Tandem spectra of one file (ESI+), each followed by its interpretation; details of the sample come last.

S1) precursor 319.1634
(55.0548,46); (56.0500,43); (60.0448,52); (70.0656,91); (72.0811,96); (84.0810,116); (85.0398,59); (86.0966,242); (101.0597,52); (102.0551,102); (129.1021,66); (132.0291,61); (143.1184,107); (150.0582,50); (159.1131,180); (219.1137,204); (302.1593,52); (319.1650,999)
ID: Ion formula probably C15H24N2NaO4+. This ion alone may not settle the call. Eluted at 1.8 min.
Peak formulas, by exact mass: 55.0548 C4H7+ | 56.0500 C3H6N+ | 60.0448 C2H6NO+ | 70.0656 C4H8N+ | 72.0811 C4H10N+ | 84.0810 C5H10N+ | 85.0398 C3H5N2O+ | 86.0966 C5H12N+ | 101.0597 C5H9O2+ | 102.0551 C4H8NO2+ | 129.1021 C6H13N2O+ | 132.0291 C4H6NO4+ | 143.1184 C7H15N2O+ | 159.1131 C7H15N2O2+ | 219.1137 C12H15N2O2+ | 302.1593 C15H23N2NaO3+• | 319.1650 C15H24N2NaO4+ precursor

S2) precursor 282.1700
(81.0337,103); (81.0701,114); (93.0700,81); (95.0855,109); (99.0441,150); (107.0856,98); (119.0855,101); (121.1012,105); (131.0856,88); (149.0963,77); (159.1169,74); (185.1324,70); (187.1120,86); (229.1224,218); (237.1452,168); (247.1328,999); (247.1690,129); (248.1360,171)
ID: Ion C15H24NO4+, likely [M+NH4]+ of C15H20O4; structure open. Eluted at 3.4 min.
Peak formulas, by exact mass: 81.0337 C5H5O+ | 81.0701 C6H9+ | 93.0700 C7H9+ | 95.0855 C7H11+ | 99.0441 C5H7O2+ | 107.0856 C8H11+ | 119.0855 C9H11+ | 131.0856 C10H11+ | 149.0963 C10H13O+ | 159.1169 C12H15+ | 185.1324 C14H17+ (loss of CH7NO4) | 187.1120 C13H15O+ (loss of C2H9NO3) | 229.1224 C15H17O2+ (loss of 2 H2O + NH3) | 247.1328 C15H19O3+ (loss of H2O + NH3)

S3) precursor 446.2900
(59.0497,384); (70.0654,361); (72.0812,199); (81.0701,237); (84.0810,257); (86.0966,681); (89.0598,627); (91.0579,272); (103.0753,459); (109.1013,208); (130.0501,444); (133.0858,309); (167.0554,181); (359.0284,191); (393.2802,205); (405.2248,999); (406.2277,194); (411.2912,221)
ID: By mass alone: 130.0501 C5H8NO3+, 109.1013 C8H13+, 89.0598 C4H9O2+, 86.0966 C5H12N+, 84.0810 C5H10N+, 81.0701 C6H9+, 72.0812 C4H10N+, 70.0654 C4H8N+, 59.0497 C3H7O+. Commonly read as 89.0598 (polyethylene glycol unit), 86.0966 (leucine or isoleucine immonium), 84.0810 (lysine or pipecolate immonium), though other structures fit. No formula scored well. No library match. Eluted at 2.5 min.

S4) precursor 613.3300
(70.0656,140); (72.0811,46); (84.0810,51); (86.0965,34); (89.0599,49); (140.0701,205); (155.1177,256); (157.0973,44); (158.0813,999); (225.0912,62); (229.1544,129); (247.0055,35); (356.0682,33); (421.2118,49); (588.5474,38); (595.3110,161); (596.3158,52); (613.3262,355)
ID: By mass alone: 84.0810 C5H10N+, 70.0656 C4H8N+. No formula scored well. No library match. Eluted at 2.1 min.

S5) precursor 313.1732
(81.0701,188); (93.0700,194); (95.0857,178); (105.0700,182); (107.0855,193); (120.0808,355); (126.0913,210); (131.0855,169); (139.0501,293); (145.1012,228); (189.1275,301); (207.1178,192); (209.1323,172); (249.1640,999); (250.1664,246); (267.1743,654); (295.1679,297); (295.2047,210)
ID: By mass alone: 145.1012 C11H13+, 131.0855 C10H11+, 120.0808 C8H10N+, 107.0855 C8H11+, 105.0700 C8H9+, 95.0857 C7H11+, 93.0700 C7H9+, 81.0701 C6H9+. Commonly read as 120.0808 (phenylalanine immonium), though other structures fit. No formula scored well. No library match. Eluted at 2.5 min.

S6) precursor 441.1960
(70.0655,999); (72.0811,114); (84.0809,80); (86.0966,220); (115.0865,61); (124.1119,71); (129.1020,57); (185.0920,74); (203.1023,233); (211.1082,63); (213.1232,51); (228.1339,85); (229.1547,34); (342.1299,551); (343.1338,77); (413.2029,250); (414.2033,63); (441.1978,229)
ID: Neutral losses: CO to 413.2029. By mass alone: 124.1119 C8H14N+, 115.0865 C5H11N2O+, 86.0966 C5H12N+, 84.0809 C5H10N+, 72.0811 C4H10N+, 70.0655 C4H8N+. Commonly read as 86.0966 (leucine or isoleucine immonium), 70.0655 (proline immonium), though other structures fit. Ranked ion formulas (unconfirmed): C19H29N4O8+ (92% of fragment height). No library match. Eluted at 1.8 min.

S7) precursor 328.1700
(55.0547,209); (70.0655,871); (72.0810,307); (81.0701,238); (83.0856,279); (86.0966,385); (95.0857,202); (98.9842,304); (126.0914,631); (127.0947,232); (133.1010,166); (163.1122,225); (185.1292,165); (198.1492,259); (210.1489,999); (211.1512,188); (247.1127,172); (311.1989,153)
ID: By mass alone: 133.1010 C10H13+, 95.0857 C7H11+, 86.0966 C5H12N+, 83.0856 C6H11+, 81.0701 C6H9+, 72.0810 C4H10N+, 70.0655 C4H8N+, 55.0547 C4H7+. Commonly read as 86.0966 (leucine or isoleucine immonium), 70.0655 (proline immonium), though other structures fit. No formula scored well. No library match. Eluted at 2.4 min.

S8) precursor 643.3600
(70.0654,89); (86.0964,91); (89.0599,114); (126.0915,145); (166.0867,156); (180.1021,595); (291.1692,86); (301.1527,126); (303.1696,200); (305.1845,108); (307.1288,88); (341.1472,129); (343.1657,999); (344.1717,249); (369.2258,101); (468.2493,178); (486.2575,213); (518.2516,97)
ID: By mass alone: 89.0599 C4H9O2+, 86.0964 C5H12N+, 70.0654 C4H8N+. No formula scored well. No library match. Eluted at 3.0 min.

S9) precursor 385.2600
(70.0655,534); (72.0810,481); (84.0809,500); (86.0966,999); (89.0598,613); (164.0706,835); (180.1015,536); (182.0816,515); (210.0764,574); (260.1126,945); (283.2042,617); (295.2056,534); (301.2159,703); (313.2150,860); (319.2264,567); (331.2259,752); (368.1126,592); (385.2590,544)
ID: By mass alone: 89.0598 C4H9O2+, 86.0966 C5H12N+, 84.0809 C5H10N+, 72.0810 C4H10N+, 70.0655 C4H8N+. Commonly read as 89.0598 (polyethylene glycol unit), 86.0966 (leucine or isoleucine immonium), 84.0809 (lysine or pipecolate immonium), though other structures fit. No formula scored well. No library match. Eluted at 2.4 min.

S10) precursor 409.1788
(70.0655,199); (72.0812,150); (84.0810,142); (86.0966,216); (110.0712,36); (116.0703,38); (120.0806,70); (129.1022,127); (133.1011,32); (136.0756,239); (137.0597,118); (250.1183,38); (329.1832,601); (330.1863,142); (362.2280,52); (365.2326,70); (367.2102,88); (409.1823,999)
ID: By mass alone: 133.1011 C10H13+, 120.0806 C8H10N+, 116.0703 C5H10NO2+, 86.0966 C5H12N+, 84.0810 C5H10N+, 72.0812 C4H10N+, 70.0655 C4H8N+. Commonly read as 86.0966 (leucine or isoleucine immonium), 84.0810 (lysine or pipecolate immonium), 70.0655 (proline immonium), though other structures fit. Ranked ion formulas (unconfirmed): C20H29N2O5S+ (82% of fragment height). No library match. Eluted at 2.0 min.

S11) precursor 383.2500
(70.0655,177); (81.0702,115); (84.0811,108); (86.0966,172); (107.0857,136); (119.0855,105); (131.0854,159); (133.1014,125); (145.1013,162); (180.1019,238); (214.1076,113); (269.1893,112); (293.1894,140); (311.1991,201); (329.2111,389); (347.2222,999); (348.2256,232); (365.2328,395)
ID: By mass alone: 145.1013 C11H13+, 133.1014 C10H13+, 131.0854 C10H11+, 119.0855 C9H11+, 107.0857 C8H11+, 86.0966 C5H12N+, 84.0811 C5H10N+, 81.0702 C6H9+, 70.0655 C4H8N+. Commonly read as 86.0966 (leucine or isoleucine immonium), 70.0655 (proline immonium), though other structures fit. No formula scored well. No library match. Eluted at 2.1 min.

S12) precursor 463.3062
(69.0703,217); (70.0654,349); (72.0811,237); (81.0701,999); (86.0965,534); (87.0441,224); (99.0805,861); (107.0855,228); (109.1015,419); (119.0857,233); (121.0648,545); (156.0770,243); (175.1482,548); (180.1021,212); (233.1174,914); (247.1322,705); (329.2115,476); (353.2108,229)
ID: By mass alone: 119.0857 C9H11+, 109.1015 C8H13+, 107.0855 C8H11+, 87.0441 C4H7O2+, 86.0965 C5H12N+, 81.0701 C6H9+, 72.0811 C4H10N+, 70.0654 C4H8N+, 69.0703 C5H9+. Commonly read as 86.0965 (leucine or isoleucine immonium), 70.0654 (proline immonium), though other structures fit. Ranked ion formulas (unconfirmed): C28H39N4O2+ (100% of fragment height). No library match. Eluted at 2.2 min.

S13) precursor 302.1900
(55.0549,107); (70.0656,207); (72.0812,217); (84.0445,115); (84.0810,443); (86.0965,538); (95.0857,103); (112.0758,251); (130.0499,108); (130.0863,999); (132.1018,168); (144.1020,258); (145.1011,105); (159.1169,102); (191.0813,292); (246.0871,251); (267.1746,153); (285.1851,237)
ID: By mass alone: 159.1169 C12H15+, 145.1011 C11H13+, 95.0857 C7H11+, 86.0965 C5H12N+, 84.0810 C5H10N+, 84.0445 C4H6NO+, 72.0812 C4H10N+, 70.0656 C4H8N+, 55.0549 C4H7+. Commonly read as 86.0965 (leucine or isoleucine immonium), 84.0810 (lysine or pipecolate immonium), 70.0656 (proline immonium), though other structures fit. No formula scored well. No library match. Eluted at 2.0 min.

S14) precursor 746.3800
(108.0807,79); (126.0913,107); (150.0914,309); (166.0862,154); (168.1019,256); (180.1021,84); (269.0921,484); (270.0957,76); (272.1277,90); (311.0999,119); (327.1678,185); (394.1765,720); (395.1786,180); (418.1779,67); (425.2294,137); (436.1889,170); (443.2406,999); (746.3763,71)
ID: By mass alone: 108.0807 C7H10N+. No formula scored well. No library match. Eluted at 3.4 min.

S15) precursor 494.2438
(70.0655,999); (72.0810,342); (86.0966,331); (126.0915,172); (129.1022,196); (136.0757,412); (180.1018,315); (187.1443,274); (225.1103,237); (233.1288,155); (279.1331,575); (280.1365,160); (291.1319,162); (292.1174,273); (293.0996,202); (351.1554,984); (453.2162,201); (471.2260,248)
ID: By mass alone: 86.0966 C5H12N+, 72.0810 C4H10N+, 70.0655 C4H8N+. Commonly read as 86.0966 (leucine or isoleucine immonium), 70.0655 (proline immonium), though other structures fit. No formula scored well. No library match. Eluted at 2.1 min.

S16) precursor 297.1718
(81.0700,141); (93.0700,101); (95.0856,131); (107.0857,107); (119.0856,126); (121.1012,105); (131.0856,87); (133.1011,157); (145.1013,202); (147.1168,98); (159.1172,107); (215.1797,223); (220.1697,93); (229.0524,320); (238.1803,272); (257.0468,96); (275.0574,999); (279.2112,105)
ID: By mass alone: 159.1172 C12H15+, 147.1168 C11H15+, 145.1013 C11H13+, 133.1011 C10H13+, 131.0856 C10H11+, 119.0856 C9H11+, 107.0857 C8H11+, 95.0856 C7H11+, 93.0700 C7H9+, 81.0700 C6H9+. No formula scored well. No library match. Eluted at 3.1 min.

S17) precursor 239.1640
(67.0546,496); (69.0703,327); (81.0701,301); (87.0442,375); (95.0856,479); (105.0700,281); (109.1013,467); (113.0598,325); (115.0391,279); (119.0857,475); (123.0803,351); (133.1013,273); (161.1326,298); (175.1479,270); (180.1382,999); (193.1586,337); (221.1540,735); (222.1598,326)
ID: The ion is C14H23O3+. Eluted at 2.9 min.
Peak formulas, by exact mass: 67.0546 C5H7+ | 69.0703 C5H9+ | 81.0701 C6H9+ | 87.0442 C4H7O2+ | 95.0856 C7H11+ | 105.0700 C8H9+ | 109.1013 C8H13+ | 113.0598 C6H9O2+ | 115.0391 C5H7O3+ | 119.0857 C9H11+ | 123.0803 C8H11O+ | 133.1013 C10H13+ | 161.1326 C12H17+ (loss of C2H6O3) | 175.1479 C13H19+ (loss of CH2O2 + H2O) | 193.1586 C13H21O+ (loss of CH2O2) | 221.1540 C14H21O2+ (loss of H2O)

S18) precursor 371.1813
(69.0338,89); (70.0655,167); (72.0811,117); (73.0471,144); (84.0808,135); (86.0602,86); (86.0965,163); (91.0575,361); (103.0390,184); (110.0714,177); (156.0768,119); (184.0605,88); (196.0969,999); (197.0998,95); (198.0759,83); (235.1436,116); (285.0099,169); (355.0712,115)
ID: By mass alone: 103.0390 C4H7O3+, 86.0965 C5H12N+, 86.0602 C4H8NO+, 84.0808 C5H10N+, 72.0811 C4H10N+, 70.0655 C4H8N+. Commonly read as 86.0965 (leucine or isoleucine immonium), 70.0655 (proline immonium), though other structures fit. No formula scored well. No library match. Eluted at 1.9 min.

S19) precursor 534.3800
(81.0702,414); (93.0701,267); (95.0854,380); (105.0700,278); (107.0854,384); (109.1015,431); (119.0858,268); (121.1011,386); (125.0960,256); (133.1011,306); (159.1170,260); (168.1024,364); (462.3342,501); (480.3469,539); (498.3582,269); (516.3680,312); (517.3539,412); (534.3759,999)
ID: Ion C31H52NO6+, likely [M+H]+ of C31H51NO6; structure open. Eluted at 4.1 min.
Peak formulas, by exact mass: 81.0702 C6H9+ | 93.0701 C7H9+ | 95.0854 C7H11+ | 105.0700 C8H9+ | 107.0854 C8H11+ | 109.1015 C8H13+ | 119.0858 C9H11+ | 125.0960 C8H13O+ | 133.1011 C10H13+ | 159.1170 C12H15+ | 168.1024 C9H14NO2+ | 480.3469 C31H46NO3+ (loss of 3 H2O) | 498.3582 C31H48NO4+ (loss of 2 H2O) | 516.3680 C31H50NO5+ (loss of H2O) | 517.3539 C31H49O6+ (loss of NH3) | 534.3759 C31H52NO6+ precursor

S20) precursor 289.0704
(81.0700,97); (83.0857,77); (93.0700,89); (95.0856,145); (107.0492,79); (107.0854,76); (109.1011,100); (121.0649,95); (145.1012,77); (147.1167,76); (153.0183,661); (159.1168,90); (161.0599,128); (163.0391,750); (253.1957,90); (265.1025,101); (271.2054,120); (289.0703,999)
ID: [M+H]+ of C15H12O6; a weak lead is Eriodictyol, O=C1CC(c2ccc(O)c(O)c2)Oc2cc(O)cc(O)c21 or something close to it. Eluted at 3.2 min.
Chance of each structure for C15H12O6 [M+H]+: Eriodictyol, O=C1CC(c2ccc(O)c(O)c2)Oc2cc(O)cc(O)c21 0.35 | 2',3,4,4',6'-pentahydroxychalcone, O=C(C=Cc1ccc(O)c(O)c1)c1c(O)cc(O)cc1O 0.20 | Okanin, O=C(C=Cc1ccc(O)c(O)c1)c1ccc(O)c(O)c1O 0.06 | none of these 0.39
Peak formulas, by exact mass: 93.0700 C7H9+ | 107.0492 C7H7O+ | 121.0649 C8H9O+ | 153.0183 C7H5O4+ | 161.0599 C10H9O2+ | 163.0391 C9H7O3+ | 289.0703 C15H13O6+ precursor

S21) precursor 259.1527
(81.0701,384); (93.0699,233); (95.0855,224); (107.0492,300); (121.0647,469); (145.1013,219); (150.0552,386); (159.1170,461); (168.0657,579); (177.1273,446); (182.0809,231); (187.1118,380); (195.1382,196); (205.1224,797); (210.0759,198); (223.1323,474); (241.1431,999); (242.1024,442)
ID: Neutral losses: H2O to 241.1431, 2 H2O to 223.1323, 3 H2O to 205.1224. By mass alone: 159.1170 C12H15+, 145.1013 C11H13+, 95.0855 C7H11+, 93.0699 C7H9+, 81.0701 C6H9+. No formula scored well. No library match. Eluted at 2.5 min.

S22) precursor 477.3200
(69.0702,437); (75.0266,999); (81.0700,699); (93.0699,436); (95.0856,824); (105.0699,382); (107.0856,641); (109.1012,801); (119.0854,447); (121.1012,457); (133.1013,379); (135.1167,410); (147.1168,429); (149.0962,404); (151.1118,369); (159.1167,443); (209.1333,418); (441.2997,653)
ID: The ion is C28H45O6+. Eluted at 4.0 min.
Peak formulas, by exact mass: 69.0702 C5H9+ | 81.0700 C6H9+ | 93.0699 C7H9+ | 95.0856 C7H11+ | 105.0699 C8H9+ | 107.0856 C8H11+ | 109.1012 C8H13+ | 119.0854 C9H11+ | 133.1013 C10H13+ | 135.1167 C10H15+ | 147.1168 C11H15+ | 149.0962 C10H13O+ | 151.1118 C10H15O+ | 159.1167 C12H15+ | 209.1333 C16H17+ | 441.2997 C28H41O4+ (loss of 2 H2O)

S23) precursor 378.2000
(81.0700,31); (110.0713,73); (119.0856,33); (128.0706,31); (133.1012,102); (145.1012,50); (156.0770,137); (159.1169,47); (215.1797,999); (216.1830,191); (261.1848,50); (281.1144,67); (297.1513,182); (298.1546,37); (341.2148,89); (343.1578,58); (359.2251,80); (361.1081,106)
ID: By mass alone: 145.1012 C11H13+, 133.1012 C10H13+. No formula scored well. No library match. Eluted at 3.1 min.

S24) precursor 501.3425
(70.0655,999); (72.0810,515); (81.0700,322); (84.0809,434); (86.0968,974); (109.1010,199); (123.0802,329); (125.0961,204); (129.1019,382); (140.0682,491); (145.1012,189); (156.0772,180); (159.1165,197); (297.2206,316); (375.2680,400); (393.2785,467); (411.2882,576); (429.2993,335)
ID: By mass alone: 159.1165 C12H15+, 145.1012 C11H13+, 109.1010 C8H13+, 86.0968 C5H12N+, 84.0809 C5H10N+, 81.0700 C6H9+, 72.0810 C4H10N+, 70.0655 C4H8N+. Commonly read as 86.0968 (leucine or isoleucine immonium), 84.0809 (lysine or pipecolate immonium), 70.0655 (proline immonium), though other structures fit. No formula scored well. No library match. Eluted at 2.5 min.

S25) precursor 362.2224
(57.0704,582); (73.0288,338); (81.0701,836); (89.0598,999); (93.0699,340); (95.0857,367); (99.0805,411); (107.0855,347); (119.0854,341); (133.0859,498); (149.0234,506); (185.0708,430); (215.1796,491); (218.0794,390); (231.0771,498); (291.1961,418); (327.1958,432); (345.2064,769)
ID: By mass alone: 119.0854 C9H11+, 107.0855 C8H11+, 95.0857 C7H11+, 93.0699 C7H9+, 89.0598 C4H9O2+, 81.0701 C6H9+, 73.0288 C3H5O2+, 57.0704 C4H9+. Commonly read as 89.0598 (polyethylene glycol unit), though other structures fit. No formula scored well. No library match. Eluted at 2.7 min.

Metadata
Source: Rattus norvegicus
Acquired on: Q Exactive
Material: feces
Title: ONR RatStudy
Repository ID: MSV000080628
